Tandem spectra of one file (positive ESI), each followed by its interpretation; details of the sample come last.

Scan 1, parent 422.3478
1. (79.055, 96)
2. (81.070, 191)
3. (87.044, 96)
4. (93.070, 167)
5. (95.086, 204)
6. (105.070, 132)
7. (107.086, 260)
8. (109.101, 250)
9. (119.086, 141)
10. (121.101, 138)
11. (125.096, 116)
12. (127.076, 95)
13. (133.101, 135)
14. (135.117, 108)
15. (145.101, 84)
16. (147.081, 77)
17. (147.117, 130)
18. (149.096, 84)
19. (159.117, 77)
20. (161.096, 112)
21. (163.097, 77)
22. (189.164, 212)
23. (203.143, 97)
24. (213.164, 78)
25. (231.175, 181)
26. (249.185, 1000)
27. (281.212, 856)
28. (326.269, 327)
Ranked ion formulas (unconfirmed): C22H48NO6+ (score 0.54, explains 79%). If right, neutral C22H44O6, [M+NH4]+. If C22H48NO6+: peaks explained: 326.269 C19H36NO3+, 231.175 C16H23O+, 213.164 C16H21+, 203.143 C14H19O+, 189.164 C14H21+, 163.097 C7H15O4+, 161.096 C11H13O+, 159.117 C12H15+, 149.096 C10H13O+, 147.117 C11H15+, 147.081 C10H11O+, 145.101 C11H13+, 135.117 C10H15+, 133.101 C10H13+, 127.076 C7H11O2+, 125.096 C8H13O+, 121.101 C9H13+, 119.086 C9H11+, 109.101 C8H13+, 107.086 C8H11+, 105.070 C8H9+, 95.086 C7H11+, 93.070 C7H9+, 87.044 C4H7O2+, 81.070 C6H9+, 79.055 C6H7+. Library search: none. Retention 10.6 min.

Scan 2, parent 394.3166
1. (81.070, 94) [C6H9+]
2. (87.044, 272) [C4H7O2+]
3. (89.060, 120) [C4H9O2+]
4. (93.070, 85) [C7H9+]
5. (95.086, 99) [C7H11+]
6. (103.039, 213) [C4H7O3+]
7. (103.075, 74) [C5H11O2+]
8. (105.070, 58) [C8H9+]
9. (107.086, 81) [C8H11+]
10. (109.101, 68) [C8H13+]
11. (113.096, 63) [C7H13O+]
12. (119.086, 75) [C9H11+]
13. (121.101, 85) [C9H13+]
14. (133.101, 94) [C10H13+]
15. (147.081, 72) [C10H11O+]
16. (147.117, 84) [C11H15+]
17. (161.096, 78) [C11H13O+]
18. (163.097, 452) [C7H15O4+]
19. (189.164, 194) [C14H21+]
20. (191.092, 149) [C8H15O5+]
21. (209.102, 302) [C8H17O6+]
22. (213.164, 96) [C16H21+]
23. (221.191, 86)
24. (231.175, 161)
25. (249.185, 1000)
26. (266.212, 291)
27. (281.211, 798) [C17H29O3+]
28. (298.238, 57) [C17H32NO3+ (C3H12O3 lost)]
Ion C20H44NO6+, likely [M+NH4]+ of C20H40O6; structure open. A better scan would help confirm this. (p = 0.91). Retention 10.6 min.

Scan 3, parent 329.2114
1. (79.054, 394) [C6H7+]
2. (81.070, 820) [C6H9+]
3. (85.065, 343) [C5H9O+]
4. (91.054, 635) [C7H7+]
5. (93.070, 692) [C7H9+]
6. (95.086, 637) [C7H11+]
7. (101.060, 999) [C5H9O2+]
8. (105.070, 637) [C8H9+]
9. (107.086, 598) [C8H11+]
10. (109.101, 556) [C8H13+]
11. (117.070, 389) [C9H9+]
12. (119.086, 584) [C9H11+]
13. (121.101, 463) [C9H13+]
14. (129.055, 548) [C6H9O3+]
15. (129.070, 377) [C10H9+]
16. (131.086, 547) [C10H11+]
17. (133.101, 499) [C10H13+]
18. (143.086, 363) [C11H11+]
19. (145.101, 655) [C11H13+]
20. (147.117, 353) [C11H15+]
21. (149.096, 320) [C10H13O+]
22. (157.101, 482) [C12H13+]
23. (159.117, 739) [C12H15+]
24. (171.117, 422) [C13H15+]
25. (173.132, 387) [C13H17+]
26. (185.132, 383) [C14H17+]
27. (297.184, 510) [C20H25O2+ (CH4O lost)]
28. (329.210, 1000) [precursor]
A weak lead: FA 20:7;O methyl ester, C21H28O3, [M+H]+. (p = 0.53). Retention 10.7 min.

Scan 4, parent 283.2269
1. (79.055, 146) [C6H7+]
2. (81.070, 373) [C6H9+]
3. (83.086, 98) [C6H11+]
4. (93.070, 271) [C7H9+]
5. (95.086, 383) [C7H11+]
6. (97.101, 261) [C7H13+]
7. (107.086, 276) [C8H11+]
8. (109.101, 332) [C8H13+]
9. (111.081, 81) [C7H11O+]
10. (121.101, 330) [C9H13+]
11. (123.117, 189) [C9H15+]
12. (125.096, 997) [C8H13O+]
13. (131.086, 80) [C10H11+]
14. (133.101, 128) [C10H13+]
15. (135.081, 122) [C9H11O+]
16. (135.117, 289) [C10H15+]
17. (137.096, 81) [C9H13O+]
18. (145.101, 92) [C11H13+]
19. (149.096, 133) [C10H13O+]
20. (149.132, 162) [C11H17+]
21. (153.128, 105) [C10H17O+]
22. (161.096, 117)
23. (191.180, 97) [C14H23+ (C3H8O3 lost)]
24. (205.195, 214) [C15H25+ (C2H6O3 lost)]
25. (215.180, 219) [C16H23+ (CH8O3 lost)]
26. (223.206, 115) [C15H27O+ (C2H4O2 lost)]
27. (233.190, 304) [C16H25O+ (CH6O2 lost)]
28. (251.201, 1000) [C16H27O2+ (CH4O lost)]
A weak lead: FA 16:2;O methyl ester, C17H30O3, [M+H]+. (p = 0.83). Retention 10.7 min.

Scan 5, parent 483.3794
1. (79.054, 137) [C6H7+]
2. (81.070, 219) [C6H9+]
3. (89.060, 177)
4. (93.070, 153) [C7H9+]
5. (95.086, 159) [C7H11+]
6. (105.070, 154) [C8H9+]
7. (107.086, 293) [C8H11+]
8. (109.101, 201) [C8H13+]
9. (119.086, 181) [C9H11+]
10. (121.101, 182) [C9H13+]
11. (133.102, 127) [C10H13+]
12. (135.117, 177) [C10H15+]
13. (147.117, 149) [C11H15+]
14. (149.096, 114) [C10H13O+]
15. (153.127, 129) [C10H17O+]
16. (159.117, 115) [C12H15+]
17. (161.133, 166) [C12H17+]
18. (199.149, 144) [C15H19+]
19. (283.242, 228)
20. (311.258, 485) [C19H35O3+]
21. (343.264, 177)
22. (360.290, 127)
23. (361.274, 151)
24. (378.300, 139) [C23H40NO3+]
25. (379.284, 121) [C23H39O4+]
26. (402.301, 226) [C25H40NO3+ (C2H11NO2 lost)]
27. (420.309, 717)
28. (438.322, 1000) [C25H44NO5+ (C2H7N lost)]
Ion formula probably C27H51N2O5+. This ion alone may not settle the call. (p = 0.59). Retention 10.7 min.

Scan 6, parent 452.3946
1. (81.070, 181) [C6H9+]
2. (89.060, 569)
3. (93.070, 144) [C7H9+]
4. (95.049, 86) [C6H7O+]
5. (95.086, 182) [C7H11+]
6. (103.039, 243) [C4H7O3+]
7. (103.075, 136) [C5H11O2+]
8. (105.070, 120) [C8H9+]
9. (107.086, 192) [C8H11+]
10. (109.101, 336) [C8H13+]
11. (119.086, 144) [C9H11+]
12. (121.101, 104) [C9H13+]
13. (123.081, 91) [C8H11O+]
14. (125.096, 229) [C8H13O+]
15. (131.086, 96) [C10H11+]
16. (133.086, 505)
17. (133.101, 149) [C10H13+]
18. (135.117, 89) [C10H15+]
19. (143.107, 203) [C8H15O2+]
20. (145.102, 89) [C11H13+]
21. (147.117, 108) [C11H15+]
22. (159.117, 102) [C12H15+]
23. (161.133, 111) [C12H17+]
24. (177.112, 90)
25. (195.123, 140) [C8H19O5+]
26. (239.149, 1000) [C10H23O6+]
27. (241.217, 312) [C15H29O2+]
28. (452.392, 92) [precursor]
Ion C24H54NO6+, likely [M+NH4]+ of C24H50O6; structure open. (p = 0.87). Retention 10.7 min.

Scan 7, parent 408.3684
1. (81.070, 162) [C6H9+]
2. (85.065, 77) [C5H9O+]
3. (85.101, 103) [C6H13+]
4. (87.044, 153) [C4H7O2+]
5. (89.060, 465)
6. (93.070, 113) [C7H9+]
7. (95.086, 171) [C7H11+]
8. (103.039, 126) [C4H7O3+]
9. (105.070, 100) [C8H9+]
10. (107.085, 240) [C8H11+]
11. (109.101, 339) [C8H13+]
12. (119.086, 112) [C9H11+]
13. (121.101, 119) [C9H13+]
14. (123.117, 107) [C9H15+]
15. (125.096, 138) [C8H13O+]
16. (127.112, 91) [C8H15O+]
17. (133.086, 292)
18. (133.101, 245) [C10H13+]
19. (135.117, 90) [C10H15+]
20. (143.107, 74) [C8H15O2+]
21. (145.102, 96) [C11H13+]
22. (147.117, 103) [C11H15+]
23. (159.117, 79) [C12H15+]
24. (161.133, 99) [C12H17+]
25. (163.097, 240) [C7H15O4+]
26. (195.123, 1000) [C8H19O5+]
27. (209.102, 121)
28. (241.216, 347)
Ion C22H50NO5+, likely [M+NH4]+ of C22H46O5; structure open. A better scan would help confirm this. (p = 0.84). Retention 10.7 min.
Ranked candidates for C22H46O5 [M+NH4]+: 2-[2-[2-(2-tetradecoxyethoxy)ethoxy]ethoxy]ethanol, CCCCCCCCCCCCCCOCCOCCOCCOCCO, p=0.27 | not listed, p=0.73

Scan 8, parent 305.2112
1. (81.070, 132) [C6H9+]
2. (93.070, 169) [C7H9+]
3. (95.086, 157) [C7H11+]
4. (105.070, 77) [C8H9+]
5. (107.086, 155) [C8H11+]
6. (109.065, 108) [C7H9O+]
7. (109.101, 184) [C8H13+]
8. (119.086, 110) [C9H11+]
9. (121.101, 109) [C9H13+]
10. (123.117, 100) [C9H15+]
11. (131.086, 75) [C10H11+]
12. (133.101, 108) [C10H13+]
13. (135.081, 126) [C9H11O+]
14. (135.117, 77) [C10H15+]
15. (137.096, 122) [C9H13O+]
16. (145.102, 81) [C11H13+]
17. (147.117, 98) [C11H15+]
18. (149.096, 735) [C10H13O+]
19. (151.112, 72) [C10H15O+]
20. (159.117, 83) [C12H15+]
21. (163.112, 180) [C11H15O+]
22. (171.117, 83) [C13H15+]
23. (177.127, 110) [C12H17O+]
24. (189.127, 81) [C13H17O+]
25. (245.191, 91) [C17H25O+ (C2H4O2 lost)]
26. (273.185, 153) [C18H25O2+ (CH4O lost)]
27. (287.237, 245)
28. (305.211, 1000) [precursor]
Ion C19H29O3+, likely [M+H]+ of C19H28O3; structure open. (p = 0.71). Retention 10.7 min.

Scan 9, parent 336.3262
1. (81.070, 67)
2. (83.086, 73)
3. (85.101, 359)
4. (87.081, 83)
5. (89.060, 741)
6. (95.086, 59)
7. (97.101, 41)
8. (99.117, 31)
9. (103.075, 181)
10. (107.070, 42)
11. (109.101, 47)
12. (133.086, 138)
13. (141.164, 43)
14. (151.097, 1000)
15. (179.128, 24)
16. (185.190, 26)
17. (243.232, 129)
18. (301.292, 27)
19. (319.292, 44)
Ion formula probably C22H42NO+. Much of the strong signal is not assigned to this ion. Retention 10.7 min.

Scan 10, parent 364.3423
1. (81.070, 314) [C6H9+]
2. (85.101, 545) [C6H13+]
3. (87.044, 307) [C4H7O2+]
4. (87.080, 200) [C5H11O+]
5. (89.060, 915)
6. (93.070, 282) [C7H9+]
7. (95.085, 305) [C7H11+]
8. (97.101, 389) [C7H13+]
9. (103.039, 382) [C4H7O3+]
10. (103.076, 353) [C5H11O2+]
11. (105.070, 236) [C8H9+]
12. (107.070, 324) [C4H11O3+]
13. (107.085, 388) [C8H11+]
14. (109.101, 274) [C8H13+]
15. (119.086, 334) [C9H11+]
16. (121.101, 279) [C9H13+]
17. (125.096, 521) [C8H13O+]
18. (133.101, 430) [C10H13+]
19. (139.112, 412) [C9H15O+]
20. (145.101, 194)
21. (147.117, 184) [C11H15+]
22. (151.097, 1000) [C6H15O4+]
23. (157.122, 466) [C9H17O2+]
24. (159.117, 205)
25. (171.138, 414) [C10H19O2+]
26. (241.216, 605)
27. (243.232, 226)
28. (319.285, 202) [C18H39O4+ (C2H7N lost)]
Ion C20H46NO4+, likely [M+NH4]+ of C20H42O4; structure open. A better scan would help confirm this. (p = 0.70). Retention 10.7 min.

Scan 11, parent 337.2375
1. (85.065, 22)
2. (85.101, 34)
3. (89.060, 204)
4. (90.063, 56)
5. (133.086, 45)
6. (134.089, 21)
7. (151.097, 116) [C6H15O4+]
8. (152.100, 56)
9. (221.154, 1000) [C14H21O2+]
10. (305.212, 31)
11. (320.287, 44)
Ion C20H33O4+, likely [M+H]+ of C20H32O4; structure open. (p = 0.89). Retention 10.8 min.

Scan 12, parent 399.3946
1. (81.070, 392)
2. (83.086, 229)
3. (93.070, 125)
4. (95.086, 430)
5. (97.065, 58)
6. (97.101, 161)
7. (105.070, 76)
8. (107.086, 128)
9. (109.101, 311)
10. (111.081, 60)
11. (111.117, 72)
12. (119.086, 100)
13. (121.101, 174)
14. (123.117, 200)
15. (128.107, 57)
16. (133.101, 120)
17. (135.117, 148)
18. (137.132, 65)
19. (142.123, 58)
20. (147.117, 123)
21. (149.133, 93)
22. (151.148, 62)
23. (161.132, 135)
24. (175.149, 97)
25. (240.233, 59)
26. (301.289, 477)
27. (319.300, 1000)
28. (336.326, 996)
Fragments with one fitting formula: 161.132 C12H17+, 151.148 C11H19+, 149.133 C11H17+, 147.117 C11H15+, 142.123 C8H16NO+, 137.132 C10H17+, 135.117 C10H15+, 133.101 C10H13+, 128.107 C7H14NO+, 123.117 C9H15+, 121.101 C9H13+, 119.086 C9H11+, 111.117 C8H15+, 111.081 C7H11O+, 109.101 C8H13+, 107.086 C8H11+, 105.070 C8H9+, 97.101 C7H13+, 97.065 C6H9O+, 95.086 C7H11+, 93.070 C7H9+, 83.086 C6H11+, 81.070 C6H9+. Ranked ion formulas (unconfirmed): C24H51N2O2+ (score 0.45, explains 79%). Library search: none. Retention 10.8 min.

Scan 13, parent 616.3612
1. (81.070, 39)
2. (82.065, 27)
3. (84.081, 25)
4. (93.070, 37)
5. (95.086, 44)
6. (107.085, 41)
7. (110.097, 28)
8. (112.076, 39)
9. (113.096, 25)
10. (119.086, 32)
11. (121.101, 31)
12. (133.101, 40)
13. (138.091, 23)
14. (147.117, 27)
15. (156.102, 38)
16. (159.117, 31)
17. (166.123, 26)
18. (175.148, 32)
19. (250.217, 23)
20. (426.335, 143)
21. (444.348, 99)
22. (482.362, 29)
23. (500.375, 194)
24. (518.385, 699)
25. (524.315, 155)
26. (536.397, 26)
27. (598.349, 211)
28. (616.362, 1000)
Neutral losses: H3PO4 to 518.385. Fragments with one fitting formula: 156.102 C8H14NO2+, 133.101 C10H13+, 112.076 C6H10NO+, 107.085 C8H11+, 95.086 C7H11+, 93.070 C7H9+, 81.070 C6H9+. No confident formula. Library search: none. Retention 10.8 min.

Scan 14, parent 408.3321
1. (77.060, 68) [C3H9O2+]
2. (81.070, 49) [C6H9+]
3. (85.065, 53) [C5H9O+]
4. (87.044, 713) [C4H7O2+]
5. (89.060, 316)
6. (93.070, 62) [C7H9+]
7. (95.086, 62) [C7H11+]
8. (99.080, 74) [C6H11O+]
9. (103.039, 498) [C4H7O3+]
10. (103.076, 216) [C5H11O2+]
11. (107.070, 73) [C4H11O3+]
12. (107.085, 71) [C8H11+]
13. (109.101, 131) [C8H13+]
14. (117.055, 248) [C5H9O3+]
15. (119.086, 65) [C9H11+]
16. (121.101, 48) [C9H13+]
17. (125.096, 53) [C8H13O+]
18. (133.086, 83)
19. (143.107, 59) [C8H15O2+]
20. (149.024, 229)
21. (150.027, 111)
22. (163.097, 1000) [C7H15O4+]
23. (191.092, 311) [C8H15O5+]
24. (195.123, 84) [C8H19O5+]
25. (209.102, 598) [C8H17O6+]
26. (223.117, 85) [C9H19O6+]
27. (251.047, 165)
28. (261.185, 92)
Ion C21H46NO6+, likely [M+NH4]+ of C21H42O6; structure open. A better scan would help confirm this. (p = 0.72). Retention 10.8 min.
Ranked candidates for C21H42O6 [M+NH4]+: tridecyl 2-[2-[2-(2-hydroxyethoxy)ethoxy]ethoxy]acetate, CCCCCCCCCCCCCOC(=O)COCCOCCOCCO, p=0.07 | 2-[2-[2-(2-tridecoxyethoxy)ethoxy]ethoxy]acetic acid, CCCCCCCCCCCCCOCCOCCOCCOCC(=O)O, p=0.07 | not listed, p=0.86

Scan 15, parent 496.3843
1. (81.070, 120) [C6H9+]
2. (83.050, 72) [C5H7O+]
3. (85.065, 81) [C5H9O+]
4. (85.102, 78) [C6H13+]
5. (87.044, 325) [C4H7O2+]
6. (89.060, 897) [C4H9O2+]
7. (93.070, 84) [C7H9+]
8. (95.086, 129) [C7H11+]
9. (103.039, 1000) [C4H7O3+]
10. (107.085, 127) [C8H11+]
11. (109.101, 93) [C8H13+]
12. (117.055, 389) [C5H9O3+]
13. (121.101, 103) [C9H13+]
14. (131.070, 220) [C6H11O3+]
15. (133.086, 525) [C6H13O3+]
16. (133.101, 116) [C10H13+]
17. (143.070, 187) [C7H11O3+]
18. (163.097, 84) [C7H15O4+]
19. (175.097, 81) [C8H15O4+]
20. (177.113, 146) [C8H17O4+]
21. (239.149, 134) [C10H23O6+]
22. (251.148, 95)
23. (269.159, 71) [C11H25O7+]
24. (297.155, 286) [C12H25O8+]
25. (314.854, 63)
26. (314.905, 73)
27. (314.944, 95)
28. (433.294, 117)
Ion C25H54NO8+, likely [M+NH4]+ of C25H50O8; structure open. Likely class: Carboxylic acids and derivatives. (p = 0.89). Retention 10.8 min.

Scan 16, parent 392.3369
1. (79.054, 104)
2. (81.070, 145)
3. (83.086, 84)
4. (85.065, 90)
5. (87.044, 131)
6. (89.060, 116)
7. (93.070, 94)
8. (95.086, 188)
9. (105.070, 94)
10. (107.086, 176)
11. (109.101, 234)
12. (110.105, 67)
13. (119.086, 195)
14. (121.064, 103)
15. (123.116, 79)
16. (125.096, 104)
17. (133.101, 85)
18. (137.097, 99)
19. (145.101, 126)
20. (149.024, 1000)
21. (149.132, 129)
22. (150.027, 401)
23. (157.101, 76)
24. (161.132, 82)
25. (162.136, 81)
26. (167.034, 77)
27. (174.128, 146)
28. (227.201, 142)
Fragments with one fitting formula: 174.128 C12H16N+, 157.101 C12H13+, 149.132 C11H17+, 137.097 C9H13O+, 133.101 C10H13+, 125.096 C8H13O+, 121.064 C8H9O+, 119.086 C9H11+, 109.101 C8H13+, 107.086 C8H11+, 105.070 C8H9+, 95.086 C7H11+, 93.070 C7H9+, 89.060 C4H9O2+, 87.044 C4H7O2+, 85.065 C5H9O+, 83.086 C6H11+, 81.070 C6H9+, 79.054 C6H7+. No confident formula. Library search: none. Retention 10.9 min.

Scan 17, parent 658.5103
1. (87.044, 96) [C4H7O2+]
2. (89.060, 1000) [C4H9O2+]
3. (133.086, 632) [C6H13O3+]
4. (159.082, 39)
5. (177.112, 123) [C8H17O4+]
6. (307.728, 45)
7. (314.860, 43)
8. (314.901, 84)
9. (314.934, 86)
10. (429.783, 48)
11. (459.281, 119) [C20H43O11+]
12. (638.007, 49)
Ion C33H72NO11+, likely [M+NH4]+ of C33H68O11; structure open. Likely class: Organooxygen compounds. (p = 0.77). Retention 10.9 min.
Ranked candidates for C33H68O11 [M+NH4]+: C13-Alcohol-10-ethoxylate, CCCCCCCCCCCCCOCCOCCOCCOCCOCCOCCOCCOCCOCCOCCO, p=0.23 | CCCCCCCCCCCC(C)OCCOCCOCCOCCOCCOCCOCCOCCOCCOCCO, p=0.20 | CC(C)CCCCCCCCCCOCCOCCOCCOCCOCCOCCOCCOCCOCCOCCO, p=0.05 | not listed, p=0.52

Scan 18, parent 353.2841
1. (79.055, 97) [C6H7+]
2. (81.070, 857) [C6H9+]
3. (82.073, 272)
4. (83.086, 135) [C6H11+]
5. (93.070, 158) [C7H9+]
6. (95.086, 851) [C7H11+]
7. (96.089, 288)
8. (97.101, 128) [C7H13+]
9. (105.070, 121) [C8H9+]
10. (107.086, 184) [C8H11+]
11. (109.101, 569) [C8H13+]
12. (110.105, 224)
13. (119.086, 136) [C9H11+]
14. (121.101, 177) [C9H13+]
15. (123.117, 275) [C9H15+]
16. (124.120, 136)
17. (133.102, 120) [C10H13+]
18. (135.117, 143) [C10H15+]
19. (137.133, 133) [C10H17+]
20. (145.101, 107) [C11H13+]
21. (147.117, 126) [C11H15+]
22. (149.132, 85) [C11H17+]
23. (157.101, 82) [C12H13+]
24. (159.117, 129) [C12H15+]
25. (161.133, 119) [C12H17+]
26. (318.288, 162)
27. (336.298, 1000)
28. (353.284, 170) [precursor]
The ion is C25H37O+. Likely class: Prenol lipids. A better scan would help confirm this. (p = 0.97). Retention 10.9 min.

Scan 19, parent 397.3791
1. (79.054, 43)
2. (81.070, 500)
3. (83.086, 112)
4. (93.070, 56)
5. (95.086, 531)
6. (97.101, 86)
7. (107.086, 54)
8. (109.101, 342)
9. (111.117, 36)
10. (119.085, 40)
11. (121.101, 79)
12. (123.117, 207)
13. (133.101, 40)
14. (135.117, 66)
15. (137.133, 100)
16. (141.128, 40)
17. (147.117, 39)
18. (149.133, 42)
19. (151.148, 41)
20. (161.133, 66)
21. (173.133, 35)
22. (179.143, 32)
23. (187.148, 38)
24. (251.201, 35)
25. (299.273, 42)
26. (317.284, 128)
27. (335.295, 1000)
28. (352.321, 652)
Neutral losses: C2H7N to 352.321. Fragments with one fitting formula: 161.133 C12H17+, 137.133 C10H17+, 135.117 C10H15+, 123.117 C9H15+, 121.101 C9H13+, 109.101 C8H13+, 107.086 C8H11+, 97.101 C7H13+, 95.086 C7H11+, 93.070 C7H9+, 83.086 C6H11+, 81.070 C6H9+. Ranked ion formulas (unconfirmed): C24H49N2O2+ (score 0.21, explains 80%). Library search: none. Retention 10.9 min.

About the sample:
Source given for the study: Ocean Environmental Samples
Acquired on: Q Exactive
Study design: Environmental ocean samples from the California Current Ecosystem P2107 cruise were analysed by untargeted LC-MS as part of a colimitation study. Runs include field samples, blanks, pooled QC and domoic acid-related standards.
Sample: method: Q Exactive
Data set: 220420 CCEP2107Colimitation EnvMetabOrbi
